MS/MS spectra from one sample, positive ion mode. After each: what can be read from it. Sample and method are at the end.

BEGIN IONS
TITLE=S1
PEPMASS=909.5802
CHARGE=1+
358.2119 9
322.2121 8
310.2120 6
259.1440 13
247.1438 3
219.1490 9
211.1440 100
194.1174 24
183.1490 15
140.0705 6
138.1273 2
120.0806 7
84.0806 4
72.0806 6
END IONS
Small ions: 140.0705 C7H10NO2+, 120.0806 C8H10N+, 72.0806 C4H10N+. No formula scored well. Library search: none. RT = 811 s

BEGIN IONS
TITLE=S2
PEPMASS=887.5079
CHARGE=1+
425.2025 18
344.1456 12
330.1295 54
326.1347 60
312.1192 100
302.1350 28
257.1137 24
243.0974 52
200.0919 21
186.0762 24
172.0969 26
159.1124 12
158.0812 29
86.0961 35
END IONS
Small ions: 172.0969 C8H14NO3+, 159.1124 C7H15N2O2+, 158.0812 C7H12NO3+, 86.0961 C5H12N+. Possible markers: 86.0961 (leucine or isoleucine immonium). No formula scored well. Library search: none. RT = 822 s

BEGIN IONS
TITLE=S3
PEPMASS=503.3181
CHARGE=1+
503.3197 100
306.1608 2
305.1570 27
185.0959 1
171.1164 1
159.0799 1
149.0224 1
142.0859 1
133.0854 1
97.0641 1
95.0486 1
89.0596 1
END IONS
Tentative composition C24H48NaO9+. This ion alone may not settle the call. (p = 0.77). RT = 827 s.
Annotated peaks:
m/z 89.0596 C4H9O2+
m/z 305.1570 C12H26NaO7+
m/z 503.3197 C24H48NaO9+ precursor

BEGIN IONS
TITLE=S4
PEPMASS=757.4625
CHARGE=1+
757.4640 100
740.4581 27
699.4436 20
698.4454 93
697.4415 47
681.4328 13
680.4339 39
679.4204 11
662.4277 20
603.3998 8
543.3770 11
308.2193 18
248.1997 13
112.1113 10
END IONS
Tentative composition C42H65N2O10+. This scan alone may not settle the call. (p = 0.84). RT = 828 s.
Annotated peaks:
m/z 112.1113 C7H14N+
m/z 248.1997 C16H26NO+
m/z 543.3770 C32H51N2O5+
m/z 603.3998 C34H55N2O7+
m/z 662.4277 C40H58N2O6+•
m/z 679.4204 C41H59O8+ loss of CH6N2O2
m/z 680.4339 C37H62NO10+ loss of C5H3N
m/z 681.4328 C36H61N2O10+ loss of C6H4
m/z 697.4415 C40H61N2O8+ loss of C2H4O2
m/z 699.4436 C41H63O9+ loss of CH2N2O
m/z 740.4581 C42H64N2O9+•
m/z 757.4640 C42H65N2O10+ precursor

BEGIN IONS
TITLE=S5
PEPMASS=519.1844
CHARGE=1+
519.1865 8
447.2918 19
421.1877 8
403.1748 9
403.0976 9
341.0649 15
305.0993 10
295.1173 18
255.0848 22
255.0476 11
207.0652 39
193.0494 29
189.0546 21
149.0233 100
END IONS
Tentative composition C26H31O11+. (p = 0.57). RT = 829 s.
Annotated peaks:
m/z 149.0233 C8H5O3+
m/z 189.0546 C11H9O3+
m/z 193.0494 C10H9O4+
m/z 207.0652 C11H11O4+
m/z 295.1173 C15H19O6+
m/z 341.0649 C18H13O7+
m/z 403.1748 C22H27O7+
m/z 519.1865 C26H31O11+ precursor

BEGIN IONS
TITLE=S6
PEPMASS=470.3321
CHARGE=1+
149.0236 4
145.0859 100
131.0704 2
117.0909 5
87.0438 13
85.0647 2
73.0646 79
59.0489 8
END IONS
C22H48NO9+; most likely C22H44O9 as [M+NH4]+. No structure assigned. (p = 0.90). RT = 836 s.
Annotated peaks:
m/z 59.0489 C3H7O+
m/z 73.0646 C4H9O+
m/z 87.0438 C4H7O2+
m/z 117.0909 C6H13O2+
m/z 145.0859 C7H13O3+
m/z 149.0236 C8H5O3+

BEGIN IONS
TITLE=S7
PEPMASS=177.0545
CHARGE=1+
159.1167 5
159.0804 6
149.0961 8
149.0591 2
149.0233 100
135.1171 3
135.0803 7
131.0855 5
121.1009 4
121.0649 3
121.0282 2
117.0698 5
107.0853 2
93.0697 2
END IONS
Tentatively Monoethyl phthalate, CCOC(=O)c1ccccc1C(=O)O (C10H10O4, [M+H-H2O]+). (p = 0.65). RT = 838 s.
Annotated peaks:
m/z 149.0233 C8H5O3+ loss of C2H4
Possible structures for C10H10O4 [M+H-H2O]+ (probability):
Monoethyl phthalate, CCOC(=O)c1ccccc1C(=O)O (0.65)
not listed (0.35)

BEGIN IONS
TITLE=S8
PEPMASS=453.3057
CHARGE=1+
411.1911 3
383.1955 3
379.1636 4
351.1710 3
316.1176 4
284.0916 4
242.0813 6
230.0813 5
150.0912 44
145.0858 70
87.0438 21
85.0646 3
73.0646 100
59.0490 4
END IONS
Tentative composition C22H45O9+. This ion alone may not settle the call. (p = 0.65). RT = 842 s.
Annotated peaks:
m/z 73.0646 C4H9O+
m/z 87.0438 C4H7O2+
m/z 145.0858 C7H13O3+

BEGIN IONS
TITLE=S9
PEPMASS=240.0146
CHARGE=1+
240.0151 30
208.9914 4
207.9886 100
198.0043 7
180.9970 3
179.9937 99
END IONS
[M+H]+ of C10H9NO2S2, probably methyl 2-(1,3-benzothiazol-2-ylsulfanyl)acetate, COC(=O)CSc1nc2ccccc2s1. (p = 0.80). RT = 848 s.
Annotated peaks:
m/z 179.9937 C8H6NS2+ loss of C2H4O2
m/z 198.0043 C8H8NOS2+ loss of C2H2O
m/z 207.9886 C9H6NOS2+ loss of CH4O
m/z 240.0151 C10H10NO2S2+ precursor
Possible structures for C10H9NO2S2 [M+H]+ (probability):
methyl 2-(1,3-benzothiazol-2-ylsulfanyl)acetate, COC(=O)CSc1nc2ccccc2s1 (0.80)
not listed (0.20)

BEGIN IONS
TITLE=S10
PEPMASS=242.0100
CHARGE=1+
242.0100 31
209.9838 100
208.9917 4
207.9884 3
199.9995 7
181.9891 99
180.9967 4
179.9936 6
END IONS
Losses from the precursor: CH4O to 209.9838, C2H4O2 to 181.9891. No formula scored well. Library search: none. RT = 860 s

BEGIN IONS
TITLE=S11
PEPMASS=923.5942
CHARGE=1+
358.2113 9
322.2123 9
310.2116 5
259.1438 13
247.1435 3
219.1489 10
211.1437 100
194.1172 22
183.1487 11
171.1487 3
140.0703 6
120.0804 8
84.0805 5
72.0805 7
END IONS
Small ions: 140.0703 C7H10NO2+, 120.0804 C8H10N+, 72.0805 C4H10N+. No formula scored well. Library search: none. RT = 865 s

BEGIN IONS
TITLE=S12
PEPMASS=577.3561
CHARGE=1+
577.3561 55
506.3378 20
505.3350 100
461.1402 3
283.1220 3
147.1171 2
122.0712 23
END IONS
C27H54NaO11+; most likely C27H54O11 as [M+Na]+. No structure assigned. This scan alone may not settle the call. (p = 0.72). RT = 868 s.
Possible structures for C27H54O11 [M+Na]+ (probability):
CC(O)COC(C)COC(C)COC(C)COC(C)COC(C)COC(C)COC(C)COCCC(=O)O (0.21)
CCCCCCCCOCCOCCOCCOCCOCCOCCOCCOCCOCCC(=O)O (0.20)
not listed (0.59)

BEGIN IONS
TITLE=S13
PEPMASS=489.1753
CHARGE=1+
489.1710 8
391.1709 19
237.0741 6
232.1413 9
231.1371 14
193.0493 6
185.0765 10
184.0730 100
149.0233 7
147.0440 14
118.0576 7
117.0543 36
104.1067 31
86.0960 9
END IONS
Small ions: 117.0543 C5H9O3+, 104.1067 C5H14NO+, 86.0960 C5H12N+. Possible markers: 104.1067 (choline). No formula scored well. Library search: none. RT = 870 s

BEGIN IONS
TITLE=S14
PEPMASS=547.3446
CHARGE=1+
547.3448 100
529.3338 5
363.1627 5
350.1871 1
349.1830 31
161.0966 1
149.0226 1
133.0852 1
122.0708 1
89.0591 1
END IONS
C26H52NaO10+; most likely C26H52O10 as [M+Na]+. No structure assigned. (p = 0.72). RT = 873 s.
Annotated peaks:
m/z 89.0591 C4H9O2+
m/z 349.1830 C14H30NaO8+
m/z 363.1627 C14H28NaO9+
m/z 529.3338 C26H50NaO9+ loss of H2O
m/z 547.3448 C26H52NaO10+ precursor

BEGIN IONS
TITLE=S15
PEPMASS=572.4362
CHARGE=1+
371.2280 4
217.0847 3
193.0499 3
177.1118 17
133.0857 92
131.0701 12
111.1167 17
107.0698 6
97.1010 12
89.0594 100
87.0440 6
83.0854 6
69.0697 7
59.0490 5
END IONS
C28H62NO10+; most likely C28H58O10 as [M+NH4]+. No structure assigned. Likely class: Organooxygen compounds. (p = 0.99). RT = 876 s.
Annotated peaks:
m/z 59.0490 C3H7O+
m/z 69.0697 C5H9+
m/z 83.0854 C6H11+
m/z 87.0440 C4H7O2+
m/z 89.0594 C4H9O2+
m/z 97.1010 C7H13+
m/z 107.0698 C4H11O3+
m/z 111.1167 C8H15+
m/z 131.0701 C6H11O3+
m/z 133.0857 C6H13O3+
m/z 177.1118 C8H17O4+
Possible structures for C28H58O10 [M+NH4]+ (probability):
CCCCCCCCCCC(O)COCCOCCOCCOCCOCCOCCOCCOCCO (0.19)
OCCCCCCCCCCCCOCCOCCOCCOCCOCCOCCOCCOCCO (in silico) (0.11)
not listed (0.70)

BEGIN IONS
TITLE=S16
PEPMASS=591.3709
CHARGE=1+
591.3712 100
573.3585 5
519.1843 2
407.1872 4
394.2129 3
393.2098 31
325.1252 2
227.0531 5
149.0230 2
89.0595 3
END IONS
C28H56NaO11+; most likely C28H56O11 as [M+Na]+. No structure assigned. This ion alone may not settle the call. (p = 0.90). RT = 879 s.
Annotated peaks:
m/z 89.0595 C4H9O2+
m/z 149.0230 C8H5O3+
m/z 393.2098 C16H34NaO9+
m/z 407.1872 C16H32NaO10+
m/z 573.3585 C28H54NaO10+ loss of H2O
m/z 591.3712 C28H56NaO11+ precursor

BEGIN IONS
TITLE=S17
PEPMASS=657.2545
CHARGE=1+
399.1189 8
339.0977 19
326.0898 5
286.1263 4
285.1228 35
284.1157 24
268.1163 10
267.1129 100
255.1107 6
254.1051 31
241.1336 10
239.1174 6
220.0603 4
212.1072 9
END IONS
Tentative composition C35H37N4O9+. (p = 0.69). RT = 884 s.
Annotated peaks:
m/z 212.1072 C14H14NO+
m/z 239.1174 C15H15N2O+
m/z 241.1336 C15H17N2O+
m/z 254.1051 C15H14N2O2+•
m/z 267.1129 C16H15N2O2+
m/z 284.1157 C16H16N2O3+•
m/z 285.1228 C16H17N2O3+
m/z 339.0977 C18H15N2O5+
m/z 399.1189 C20H19N2O7+

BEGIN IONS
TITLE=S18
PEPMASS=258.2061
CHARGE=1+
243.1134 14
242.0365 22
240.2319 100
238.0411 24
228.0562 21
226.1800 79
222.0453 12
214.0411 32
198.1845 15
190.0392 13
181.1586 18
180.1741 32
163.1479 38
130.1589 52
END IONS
Ion formula C14H28NO3+; adduct and structure open. RT = 888 s

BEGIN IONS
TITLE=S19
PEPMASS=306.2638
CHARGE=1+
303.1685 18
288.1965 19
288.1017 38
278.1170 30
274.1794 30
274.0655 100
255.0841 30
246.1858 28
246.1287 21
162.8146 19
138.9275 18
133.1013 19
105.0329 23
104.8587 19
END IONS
Tentative composition C16H36NO4+. This scan alone may not settle the call. RT = 892 s

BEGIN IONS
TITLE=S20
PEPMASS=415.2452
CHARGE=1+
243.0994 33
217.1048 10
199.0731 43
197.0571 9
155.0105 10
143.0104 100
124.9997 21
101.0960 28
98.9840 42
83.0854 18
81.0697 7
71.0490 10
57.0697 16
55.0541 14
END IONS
C18H40O8P+; most likely C18H39O8P as [M+H]+. No structure assigned. Likely class: Organic phosphoric acids and derivatives. (p = 0.99). RT = 893 s.
Annotated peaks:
m/z 55.0541 C4H7+
m/z 57.0697 C4H9+
m/z 71.0490 C4H7O+
m/z 81.0697 C6H9+
m/z 83.0854 C6H11+
m/z 98.9840 H4O4P+
m/z 101.0960 C6H13O+
m/z 124.9997 C2H6O4P+
m/z 143.0104 C2H8O5P+
m/z 155.0105 C3H8O5P+
m/z 197.0571 C6H14O5P+
m/z 199.0731 C6H16O5P+
m/z 243.0994 C8H20O6P+
Possible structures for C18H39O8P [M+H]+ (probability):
bis(2-butoxyethyl) 2-(3-hydroxybutoxy)ethyl phosphate, CCCCOCCOP(=O)(OCCOCCCC)OCCOCCC(C)O (0.30)
bis(2-butoxyethyl) 2-(2-hydroxybutoxy)ethyl phosphate, CCCCOCCOP(=O)(OCCOCCCC)OCCOCC(O)CC (in silico) (0.06)
bis(2-butoxyethyl) 2-(4-hydroxybutoxy)ethyl phosphate, CCCCOCCOP(=O)(OCCOCCCC)OCCOCCCCO (0.05)
bis(2-butoxyethyl) 2-(1-hydroxybutoxy)ethyl phosphate, CCCCOCCOP(=O)(OCCOCCCC)OCCOC(O)CCC (0.05)
not listed (0.54)

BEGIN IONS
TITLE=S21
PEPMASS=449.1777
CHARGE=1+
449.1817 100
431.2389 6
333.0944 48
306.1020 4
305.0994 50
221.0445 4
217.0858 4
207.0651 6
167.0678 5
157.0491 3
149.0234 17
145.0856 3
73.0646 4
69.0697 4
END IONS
Small ions: 157.0491 C7H9O4+, 145.0856 C7H13O3+, 73.0646 C4H9O+, 69.0697 C5H9+. No formula scored well. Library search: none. RT = 896 s

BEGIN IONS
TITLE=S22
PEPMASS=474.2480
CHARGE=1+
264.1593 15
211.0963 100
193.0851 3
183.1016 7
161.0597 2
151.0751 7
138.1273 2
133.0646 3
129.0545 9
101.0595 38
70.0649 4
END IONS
Tentative formulas, best first: C26H36NO7+ (98% of fragment height). If C26H36NO7+: fragments: 264.1593 C15H22NO3+, 211.0963 C11H15O4+, 183.1016 C10H15O3+, 151.0751 C9H11O2+, 129.0545 C6H9O3+, 101.0595 C5H9O2+. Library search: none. RT = 901 s

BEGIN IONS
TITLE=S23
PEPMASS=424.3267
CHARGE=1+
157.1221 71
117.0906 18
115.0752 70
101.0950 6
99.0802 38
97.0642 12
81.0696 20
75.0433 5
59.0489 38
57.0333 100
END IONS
Tentatively C=CCOCC(C)OCC(C)OCC(C)OCC(C)OCC(C)OCC(C)O (C21H42O7, [M+NH4]+). Likely class: Organooxygen compounds. (p = 0.62). RT = 906 s.
Annotated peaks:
m/z 57.0333 C3H5O+
m/z 59.0489 C3H7O+
m/z 75.0433 C3H7O2+
m/z 81.0696 C6H9+
m/z 97.0642 C6H9O+
m/z 99.0802 C6H11O+
m/z 101.0950 C6H13O+
m/z 115.0752 C6H11O2+
m/z 117.0906 C6H13O2+
m/z 157.1221 C9H17O2+
Possible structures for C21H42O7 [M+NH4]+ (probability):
C=CCOCC(C)OCC(C)OCC(C)OCC(C)OCC(C)OCC(C)O (0.62)
C=CCOC(C)COC(C)COC(C)COC(C)COC(C)COC(C)CO (in silico) (0.03)
not listed (0.35)

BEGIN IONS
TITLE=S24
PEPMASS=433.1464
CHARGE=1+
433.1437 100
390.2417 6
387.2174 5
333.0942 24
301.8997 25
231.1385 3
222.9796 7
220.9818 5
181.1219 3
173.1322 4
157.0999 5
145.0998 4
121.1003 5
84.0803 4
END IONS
Small ions: 173.1322 C13H17+, 84.0803 C5H10N+. Possible markers: 84.0803 (lysine or pipecolate immonium). No formula scored well. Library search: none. RT = 907 s

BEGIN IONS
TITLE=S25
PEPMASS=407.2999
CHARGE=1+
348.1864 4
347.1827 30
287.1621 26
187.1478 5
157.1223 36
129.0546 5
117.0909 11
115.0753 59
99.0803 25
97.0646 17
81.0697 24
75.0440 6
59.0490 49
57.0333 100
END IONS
Tentatively C=CCOCC(C)OCC(C)OCC(C)OCC(C)OCC(C)OCC(C)O (C21H42O7, [M+H]+). Likely class: Organooxygen compounds. (p = 0.53). RT = 909 s.
Annotated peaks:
m/z 57.0333 C3H5O+
m/z 59.0490 C3H7O+
m/z 75.0440 C3H7O2+
m/z 81.0697 C6H9+
m/z 97.0646 C6H9O+
m/z 99.0803 C6H11O+
m/z 115.0753 C6H11O2+
m/z 117.0909 C6H13O2+
m/z 129.0546 C6H9O3+
m/z 157.1223 C9H17O2+
m/z 187.1478 C14H19+
Possible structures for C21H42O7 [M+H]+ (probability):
C=CCOCC(C)OCC(C)OCC(C)OCC(C)OCC(C)OCC(C)O (0.53)
not listed (0.47)

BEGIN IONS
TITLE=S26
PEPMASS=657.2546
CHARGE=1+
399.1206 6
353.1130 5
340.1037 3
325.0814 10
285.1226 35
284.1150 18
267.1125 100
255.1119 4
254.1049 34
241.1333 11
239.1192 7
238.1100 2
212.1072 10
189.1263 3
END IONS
Tentative composition C35H37N4O9+. (p = 0.69). RT = 911 s.
Annotated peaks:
m/z 212.1072 C14H14NO+
m/z 241.1333 C15H17N2O+
m/z 254.1049 C15H14N2O2+•
m/z 267.1125 C16H15N2O2+
m/z 284.1150 C16H16N2O3+•
m/z 285.1226 C16H17N2O3+
m/z 325.0814 C17H13N2O5+
m/z 353.1130 C19H17N2O5+

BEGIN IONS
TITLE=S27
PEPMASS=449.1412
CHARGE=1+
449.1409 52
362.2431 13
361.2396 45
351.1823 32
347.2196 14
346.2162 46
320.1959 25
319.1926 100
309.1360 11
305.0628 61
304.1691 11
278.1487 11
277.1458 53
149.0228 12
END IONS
Tentative composition C20H26NaO10+. RT = 917 s

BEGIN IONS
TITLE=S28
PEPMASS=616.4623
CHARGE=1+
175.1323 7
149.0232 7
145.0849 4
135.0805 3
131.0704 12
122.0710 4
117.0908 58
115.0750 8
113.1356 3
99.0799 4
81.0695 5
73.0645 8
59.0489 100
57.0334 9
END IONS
[M+NH4]+ of C30H62O11, probably PPG (10), CC(O)COC(C)COC(C)COC(C)COC(C)COC(C)COC(C)COC(C)COC(C)COC(C)CO. (p = 0.79). RT = 920 s.
Annotated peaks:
m/z 57.0334 C3H5O+
m/z 59.0489 C3H7O+
m/z 73.0645 C4H9O+
m/z 81.0695 C6H9+
m/z 115.0750 C6H11O2+
m/z 117.0908 C6H13O2+
m/z 131.0704 C6H11O3+
m/z 145.0849 C7H13O3+
m/z 149.0232 C8H5O3+
m/z 175.1323 C9H19O3+
Possible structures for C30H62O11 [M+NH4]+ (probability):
PPG (10), CC(O)COC(C)COC(C)COC(C)COC(C)COC(C)COC(C)COC(C)COC(C)COC(C)CO (0.79)
CC(O)COC(C)COC(C)COC(C)COC(C)COCC(C)OCC(C)OCC(C)OCC(C)OCC(C)O (0.06)
not listed (0.15)

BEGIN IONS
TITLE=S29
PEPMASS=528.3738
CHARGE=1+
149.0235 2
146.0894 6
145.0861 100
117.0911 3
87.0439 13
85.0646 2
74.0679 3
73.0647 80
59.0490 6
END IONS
C25H54NO10+; most likely C25H50O10 as [M+NH4]+. No structure assigned. (p = 0.84). RT = 925 s.
Annotated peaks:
m/z 59.0490 C3H7O+
m/z 73.0647 C4H9O+
m/z 87.0439 C4H7O2+
m/z 145.0861 C7H13O3+

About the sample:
Source given for the study: environmental samples
Acquired on: Q Exactive
Preparation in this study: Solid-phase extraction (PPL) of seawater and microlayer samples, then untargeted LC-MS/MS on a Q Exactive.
Extract: solid-phase extraction (PPL)
Material: dissolved organic matter
Setting: seaspray mesocosm
Title: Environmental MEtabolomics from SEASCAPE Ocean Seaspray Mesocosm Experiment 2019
